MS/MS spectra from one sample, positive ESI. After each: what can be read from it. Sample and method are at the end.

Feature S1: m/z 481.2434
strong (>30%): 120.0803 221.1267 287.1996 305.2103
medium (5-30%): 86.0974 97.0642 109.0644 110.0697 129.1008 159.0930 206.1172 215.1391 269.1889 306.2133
Losses from the precursor: C6H8O6 to 305.2103. Small ions: 109.0644 C7H9O+, 97.0642 C6H9O+. Retention 218 s.

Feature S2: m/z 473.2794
strong (>30%): 120.0804 143.1181 [C7H15N2O+]
medium (5-30%): 86.0963 [C5H12N+] 157.0968 [C7H13N2O2+] 171.1131 [C8H15N2O2+] 173.1270 175.1195 [C6H15N4O2+] 185.0918 [C8H13N2O3+] 200.1393 [C9H18N3O2+] 201.1219 217.1342 298.1778 [C11H28N3O4S+] 314.6923 331.2088
Ion C22H41N4O5S+, likely [M+H]+ of C22H40N4O5S; structure open. A better scan would help confirm this. Retention 217 s.

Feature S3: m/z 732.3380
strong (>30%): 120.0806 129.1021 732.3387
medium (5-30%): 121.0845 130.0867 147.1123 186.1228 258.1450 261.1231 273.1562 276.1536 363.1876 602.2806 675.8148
Small ions: 147.1123 C6H15N2O2+. Retention 202 s.

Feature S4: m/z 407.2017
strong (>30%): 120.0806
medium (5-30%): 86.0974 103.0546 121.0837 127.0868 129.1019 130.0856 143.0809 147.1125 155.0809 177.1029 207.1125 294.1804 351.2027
Small ions: 155.0809 C7H11N2O2+, 147.1125 C6H15N2O2+, 143.0809 C6H11N2O2+, 130.0856 C6H12NO2+, 127.0868 C6H11N2O+, 103.0546 C8H7+. Retention 214 s.

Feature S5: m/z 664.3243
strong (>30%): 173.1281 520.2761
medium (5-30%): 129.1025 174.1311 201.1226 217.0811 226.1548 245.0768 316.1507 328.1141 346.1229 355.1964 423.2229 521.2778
Tentative composition C27H48N7O10S+. The selected precursor is its M+2 isotope peak. Retention 205 s.

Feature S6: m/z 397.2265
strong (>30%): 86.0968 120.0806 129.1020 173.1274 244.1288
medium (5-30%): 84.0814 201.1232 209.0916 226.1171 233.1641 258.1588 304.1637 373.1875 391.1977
Small ions: 86.0968 C5H12N+. Retention 210 s.

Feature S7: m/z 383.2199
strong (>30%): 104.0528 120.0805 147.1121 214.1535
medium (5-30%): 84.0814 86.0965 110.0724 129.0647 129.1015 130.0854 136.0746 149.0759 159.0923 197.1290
Small ions: 147.1121 C6H15N2O2+, 86.0965 C5H12N+. Retention 200 s.

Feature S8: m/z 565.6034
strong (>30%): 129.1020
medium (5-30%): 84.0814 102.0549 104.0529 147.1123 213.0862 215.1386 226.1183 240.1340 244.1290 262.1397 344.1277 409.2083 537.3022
Small ions: 147.1123 C6H15N2O2+, 102.0549 C4H8NO2+. Retention 203 s.

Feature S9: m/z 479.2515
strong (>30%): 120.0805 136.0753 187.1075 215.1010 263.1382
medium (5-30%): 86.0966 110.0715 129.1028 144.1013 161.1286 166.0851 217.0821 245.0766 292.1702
Small ions: 161.1286 C7H17N2O2+, 144.1013 C7H14NO2+, 136.0753 C8H10NO+, 110.0715 C5H8N3+, 86.0966 C5H12N+. Retention 199 s.

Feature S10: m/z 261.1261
strong (>30%): 158.0992 [C8H16NS+]
medium (5-30%): 81.0707 [C6H9+] 85.0097 [C4H5S+] 99.0240 100.1112 [C6H14N+] 107.0841 112.1119 [C7H14N+] 116.0166 [C4H6NOS+] 116.0526 [C5H10NS+] 124.1124 [C8H14N+] 141.0728 [C8H13S+] 159.1011 160.0950 162.0199
Likely 2-[(2-pentyl-1,3-thiazolidine-4-carbonyl)amino]acetic acid, CCCCCC1NC(C(=O)NCC(=O)O)CS1 or a close isomer (C11H20N2O3S, [M+H]+). Likely class: Carboxylic acids and derivatives. Retention 217 s.
Chance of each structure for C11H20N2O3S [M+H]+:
- 2-[(2-pentyl-1,3-thiazolidine-4-carbonyl)amino]acetic acid, CCCCCC1NC(C(=O)NCC(=O)O)CS1, p=0.76
- other, p=0.24

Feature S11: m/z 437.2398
strong (>30%): 86.0971 [C5H12N+] 120.0809
medium (5-30%): 110.0714 [C5H8N3+] 121.0836 129.1012 131.0817 [C5H11N2O2+] 136.0765 143.1159 169.1313 171.1102 175.1189 [C6H15N4O2+] 215.1378 [C10H19N2O3+] 229.1543 [C11H21N2O3+] 428.2624
Ion C21H33N4O6+, likely [M+H]+ of C21H32N4O6; structure open. Likely class: Polypeptides. A better scan would help confirm this. Retention 202 s.

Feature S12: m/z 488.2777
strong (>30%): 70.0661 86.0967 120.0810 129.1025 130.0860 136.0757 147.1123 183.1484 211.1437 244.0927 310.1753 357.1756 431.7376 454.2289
Small ions: 147.1123 C6H15N2O2+, 136.0757 C8H10NO+, 130.0860 C6H12NO2+, 86.0967 C5H12N+. Retention 199 s.

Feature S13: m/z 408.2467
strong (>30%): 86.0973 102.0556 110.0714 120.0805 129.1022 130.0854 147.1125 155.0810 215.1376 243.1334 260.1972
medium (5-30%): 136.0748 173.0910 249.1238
Small ions: 155.0810 C7H11N2O2+, 147.1125 C6H15N2O2+, 110.0714 C5H8N3+. Retention 206 s.

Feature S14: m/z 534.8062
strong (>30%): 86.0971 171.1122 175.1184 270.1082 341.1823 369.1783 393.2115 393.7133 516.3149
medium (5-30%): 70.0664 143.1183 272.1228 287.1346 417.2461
Small ions: 171.1122 C8H15N2O2+. Retention 213 s.

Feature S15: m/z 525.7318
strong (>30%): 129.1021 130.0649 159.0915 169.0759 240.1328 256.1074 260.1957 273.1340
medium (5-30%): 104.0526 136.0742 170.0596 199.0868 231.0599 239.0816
Small ions: 159.0915 C10H11N2+, 130.0649 C9H8N+. Retention 208 s.

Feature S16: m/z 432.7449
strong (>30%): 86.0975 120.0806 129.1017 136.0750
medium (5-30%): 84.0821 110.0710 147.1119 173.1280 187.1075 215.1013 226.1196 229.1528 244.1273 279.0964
Small ions: 173.1280 C8H17N2O2+, 110.0710 C5H8N3+. Retention 213 s.

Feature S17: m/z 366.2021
strong (>30%): 120.0803 207.1125 [C11H15N2O2+]
medium (5-30%): 86.0970 [C5H12N+] 110.0711 [C5H8N3+] 121.0846 136.0758 [C8H10NO+] 144.0803 [C10H10N+] 159.0907 [C10H11N2+] 162.0906 [C10H12NO+] 208.1151
weak (<5%): 129.1025 132.0811 134.0963 145.0842
Ion C18H28N3O5+, likely [M+H]+ of C18H27N3O5; structure open. Likely class: Polypeptides. Retention 198 s.
Chance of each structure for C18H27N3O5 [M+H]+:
- Ser-Phe-Leu, CC(C)CC(NC(=O)C(Cc1ccccc1)NC(=O)C(N)CO)C(=O)O, p=0.23
- Ser-Phe-Ile, CCC(C)C(NC(=O)C(Cc1ccccc1)NC(=O)C(N)CO)C(=O)O, p=0.15
- other, p=0.62

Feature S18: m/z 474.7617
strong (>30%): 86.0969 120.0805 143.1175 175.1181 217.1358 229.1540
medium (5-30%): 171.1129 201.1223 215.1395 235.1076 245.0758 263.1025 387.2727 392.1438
Small ions: 171.1129 C8H15N2O2+, 143.1175 C7H15N2O+. Retention 213 s.

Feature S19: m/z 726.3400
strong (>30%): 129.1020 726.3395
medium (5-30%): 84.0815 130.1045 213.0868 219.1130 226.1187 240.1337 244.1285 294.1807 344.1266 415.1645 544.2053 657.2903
No confident match or formula. Retention 213 s.

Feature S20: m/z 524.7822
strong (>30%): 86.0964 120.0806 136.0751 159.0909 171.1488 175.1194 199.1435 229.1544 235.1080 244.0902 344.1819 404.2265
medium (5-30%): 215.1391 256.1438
Small ions: 171.1488 C9H19N2O+, 159.0909 C10H11N2+, 136.0751 C8H10NO+, 86.0964 C5H12N+. Retention 205 s.

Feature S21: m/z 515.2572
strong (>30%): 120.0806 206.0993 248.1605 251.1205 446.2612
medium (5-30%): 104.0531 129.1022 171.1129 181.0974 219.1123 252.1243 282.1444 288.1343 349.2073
Small ions: 171.1129 C8H15N2O2+. Retention 204 s.

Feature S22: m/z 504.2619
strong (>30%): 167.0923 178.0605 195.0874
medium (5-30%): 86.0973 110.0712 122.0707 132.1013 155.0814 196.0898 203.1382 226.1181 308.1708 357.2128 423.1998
Small ions: 167.0923 C7H11N4O+, 155.0814 C7H11N2O2+, 132.1013 C6H14NO2+, 122.0707 C6H8N3+, 110.0712 C5H8N3+. Retention 214 s.

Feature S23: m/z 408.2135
strong (>30%): 86.0971 [C5H12N+] 120.0803 136.0752 [C8H10NO+] 215.1376 [C10H19N2O3+]
medium (5-30%): 70.0658 [C4H8N+] 102.0550 [C4H8NO2+] 110.0722 121.0867 129.1017 143.1164 166.0849 197.1269 219.0936 249.1594 [C14H21N2O2+]
[M+H]+ of C20H29N3O6; a weak lead is Glu-Leu-Phe, CC(C)CC(NC(=O)C(N)CCC(=O)O)C(=O)NC(Cc1ccccc1)C(=O)O or something close to it. Likely class: Polypeptides. Retention 200 s.
Chance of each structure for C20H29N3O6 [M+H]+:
- Glu-Leu-Phe, CC(C)CC(NC(=O)C(N)CCC(=O)O)C(=O)NC(Cc1ccccc1)C(=O)O, p=0.56
- Glu-Ile-Phe, CCC(C)C(NC(=O)C(N)CCC(=O)O)C(=O)NC(Cc1ccccc1)C(=O)O, p=0.09
- other, p=0.35

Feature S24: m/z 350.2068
strong (>30%): 120.0807
medium (5-30%): 86.0973 110.0703 [C5H8N3+] 121.0826 185.1145 186.1164 188.0699 [C11H10NO2+] 191.1174 [C11H15N2O+]
weak (<5%): 70.0674 129.1027 130.0649 146.0603 [C9H8NO+] 147.1136 159.0928
[M+H]+ of C18H27N3O4; a weak lead is Ala-Phe-Leu, CC(C)CC(NC(=O)C(Cc1ccccc1)NC(=O)C(C)N)C(=O)O or something close to it. Retention 201 s.

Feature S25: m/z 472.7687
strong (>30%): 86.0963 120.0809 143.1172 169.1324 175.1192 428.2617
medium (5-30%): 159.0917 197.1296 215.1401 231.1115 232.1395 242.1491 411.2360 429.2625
Small ions: 159.0917 C10H11N2+, 86.0963 C5H12N+. Retention 207 s.

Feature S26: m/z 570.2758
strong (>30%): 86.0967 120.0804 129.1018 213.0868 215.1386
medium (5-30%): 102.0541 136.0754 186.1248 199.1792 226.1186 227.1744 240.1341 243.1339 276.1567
Small ions: 136.0754 C8H10NO+, 86.0967 C5H12N+. Retention 211 s.

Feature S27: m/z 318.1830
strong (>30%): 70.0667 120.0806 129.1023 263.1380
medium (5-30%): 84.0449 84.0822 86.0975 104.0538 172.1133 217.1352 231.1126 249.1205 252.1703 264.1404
Not annotated. Retention 203 s.

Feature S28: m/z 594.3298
strong (>30%): 120.0808 129.1015 189.0870 [C7H13N2O4+] 215.1388 [C10H19N2O3+] 217.0825
medium (5-30%): 86.0980 201.1225 [C9H17N2O3+] 229.1538 [C11H21N2O3+] 243.1351 244.1299 267.1161 [C21H15+] 316.1516 [C16H20N4O3+•] 414.2351 [C18H32N5O6+] 513.3049 [C28H41N4O5+ (loss of C4H3NO)]
Tentative composition C32H44N5O6+. This spectrum alone may not be enough to confirm it. Retention 216 s.

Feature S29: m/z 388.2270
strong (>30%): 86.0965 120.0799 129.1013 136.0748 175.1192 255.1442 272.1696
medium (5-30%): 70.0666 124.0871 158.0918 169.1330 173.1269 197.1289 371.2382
Small ions: 169.1330 C9H17N2O+, 158.0918 C6H12N3O2+, 86.0965 C5H12N+. Retention 198 s.

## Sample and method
Organism: Mus musculus
Mass spectrometer: impact
Method: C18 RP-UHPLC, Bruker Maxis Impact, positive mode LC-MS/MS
